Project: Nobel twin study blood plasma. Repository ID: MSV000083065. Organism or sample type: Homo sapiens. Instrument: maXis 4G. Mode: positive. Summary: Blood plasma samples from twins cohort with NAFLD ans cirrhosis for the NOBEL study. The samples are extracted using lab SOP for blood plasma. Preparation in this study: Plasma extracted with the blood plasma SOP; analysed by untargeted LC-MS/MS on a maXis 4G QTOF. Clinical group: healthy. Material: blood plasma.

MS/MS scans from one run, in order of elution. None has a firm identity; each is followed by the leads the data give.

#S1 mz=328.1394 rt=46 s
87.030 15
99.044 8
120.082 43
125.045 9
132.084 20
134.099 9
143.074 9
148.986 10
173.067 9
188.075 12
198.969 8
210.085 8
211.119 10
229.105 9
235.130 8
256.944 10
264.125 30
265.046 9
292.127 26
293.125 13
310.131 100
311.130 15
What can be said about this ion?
Ion formula C15H22NO7+; adduct and structure open. This scan alone may not settle the call.

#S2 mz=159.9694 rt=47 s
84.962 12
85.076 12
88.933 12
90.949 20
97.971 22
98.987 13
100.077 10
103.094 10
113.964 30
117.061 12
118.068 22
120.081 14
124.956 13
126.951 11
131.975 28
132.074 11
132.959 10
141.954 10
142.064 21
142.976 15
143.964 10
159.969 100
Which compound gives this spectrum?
Likely inorganic or metal-containing ion. Estimated probability 0.65.

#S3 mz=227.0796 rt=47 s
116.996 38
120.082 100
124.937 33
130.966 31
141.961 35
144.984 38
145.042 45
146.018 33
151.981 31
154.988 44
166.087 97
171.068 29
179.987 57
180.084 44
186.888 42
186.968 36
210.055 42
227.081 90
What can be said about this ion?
Ion formula C11H12N2NaO2+; adduct and structure open. Another ion of the same compound would help confirm this.

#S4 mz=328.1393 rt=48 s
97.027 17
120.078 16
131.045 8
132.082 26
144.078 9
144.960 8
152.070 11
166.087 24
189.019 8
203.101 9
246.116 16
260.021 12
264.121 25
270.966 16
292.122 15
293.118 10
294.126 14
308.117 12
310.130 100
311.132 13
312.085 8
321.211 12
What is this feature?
Likely formula C15H21NO7 ([M+H]+, ion C15H22NO7+).

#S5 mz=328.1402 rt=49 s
91.060 6
120.080 17 C8H10N+
132.083 24
139.051 8
144.003 7
145.050 12 C6H9O4+
148.049 8
156.080 7
159.091 7
173.084 10 C11H11NO+•
187.078 6
204.096 6
206.990 9
228.102 11 C14H14NO2+
246.121 11
263.055 6
264.119 10
264.296 7
265.128 7
292.116 17
310.129 100 C15H20NO6+
321.195 8
Best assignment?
Best ion formula, uncertain: C15H22NO7+. Estimated probability 0.51.

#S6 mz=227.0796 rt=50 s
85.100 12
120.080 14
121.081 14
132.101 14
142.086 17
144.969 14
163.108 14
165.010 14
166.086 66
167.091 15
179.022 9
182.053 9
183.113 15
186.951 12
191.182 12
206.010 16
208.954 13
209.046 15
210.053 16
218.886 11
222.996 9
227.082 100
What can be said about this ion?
Mass differences fit NH3 to 210.053. By mass alone: 163.108 C6H15N2O3+, 120.080 C8H10N+.

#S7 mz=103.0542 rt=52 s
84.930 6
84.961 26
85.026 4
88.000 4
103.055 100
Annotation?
Ion formula C8H7+; adduct and structure open. Possibly formed in the source.

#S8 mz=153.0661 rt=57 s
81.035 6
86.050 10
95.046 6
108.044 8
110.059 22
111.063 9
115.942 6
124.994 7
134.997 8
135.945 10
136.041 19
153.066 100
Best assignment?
Likely formula C7H8N2O2 ([M+H]+, ion C7H9N2O2+).

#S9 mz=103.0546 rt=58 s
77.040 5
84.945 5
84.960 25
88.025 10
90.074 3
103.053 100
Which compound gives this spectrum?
Best ion formula, uncertain: C8H7+. This scan alone may not settle the call.

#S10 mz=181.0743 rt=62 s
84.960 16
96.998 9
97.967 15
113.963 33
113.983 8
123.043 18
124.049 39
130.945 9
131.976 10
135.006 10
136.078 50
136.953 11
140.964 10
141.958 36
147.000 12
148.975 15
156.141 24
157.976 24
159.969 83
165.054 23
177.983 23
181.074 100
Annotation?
Likely inorganic or metal-containing ion. This scan alone may not settle the call. Estimated probability 0.78.

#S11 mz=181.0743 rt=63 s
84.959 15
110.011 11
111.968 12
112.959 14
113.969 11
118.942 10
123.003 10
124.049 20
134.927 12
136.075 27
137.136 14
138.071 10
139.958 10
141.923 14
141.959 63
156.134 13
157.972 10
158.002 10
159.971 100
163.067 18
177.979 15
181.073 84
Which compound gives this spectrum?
Likely inorganic or metal-containing ion. This scan alone may not settle the call. Estimated probability 0.78.

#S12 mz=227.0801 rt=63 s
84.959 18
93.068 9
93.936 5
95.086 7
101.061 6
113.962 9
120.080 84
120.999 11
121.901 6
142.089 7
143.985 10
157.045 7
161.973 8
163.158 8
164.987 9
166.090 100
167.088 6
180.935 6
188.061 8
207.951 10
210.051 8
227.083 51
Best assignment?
By mass alone: 120.080 C8H10N+, 95.086 C7H11+.

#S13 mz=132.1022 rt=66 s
86.096 100 C5H12N+
87.100 7
90.055 5 C3H8NO2+
91.052 5
103.054 32
108.913 3
111.020 6
116.071 10 C5H10NO2+
117.058 4
132.102 34 precursor
What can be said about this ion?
[M+H]+ of C6H13NO2; a weak lead is Leucine, CC(C)CC(N)C(=O)O or something close to it. This scan alone may not settle the call. Estimated probability 0.56.
Candidates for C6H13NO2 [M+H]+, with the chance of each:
- Leucine, CC(C)CC(N)C(=O)O (56%)
- Isoleucine, CCC(C)C(N)C(=O)O (5%)
- something else (39%)

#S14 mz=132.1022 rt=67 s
79.018 4
84.963 6
86.097 100 C5H12N+
100.033 3
103.055 15
104.056 6
106.944 2
115.040 4
130.070 4
132.104 30 precursor
What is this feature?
[M+H]+ of C6H13NO2; a weak lead is Leucine, CC(C)CC(N)C(=O)O or something close to it. Likely class: Carboxylic acids and derivatives. Estimated probability 0.60.
Candidates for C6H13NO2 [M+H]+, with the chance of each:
- Leucine, CC(C)CC(N)C(=O)O (60%)
- Isoleucine, CCC(C)C(N)C(=O)O (5%)
- something else (35%)

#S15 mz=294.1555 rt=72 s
85.027 16
86.097 25 C5H12N+
95.085 7
128.108 19 C7H14NO+
132.101 91 C6H14NO2+
133.104 9
144.103 9
174.081 8
174.114 100
175.123 8
201.073 8
221.037 7
230.110 7
230.137 10
235.041 7
248.936 8
257.017 7
257.081 7
258.135 34 C12H20NO5+
276.145 39 C12H22NO6+
277.147 13
294.155 43 precursor
What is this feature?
Ion formula C12H24NO7+; adduct and structure open. This scan alone may not settle the call. Estimated probability 0.94.
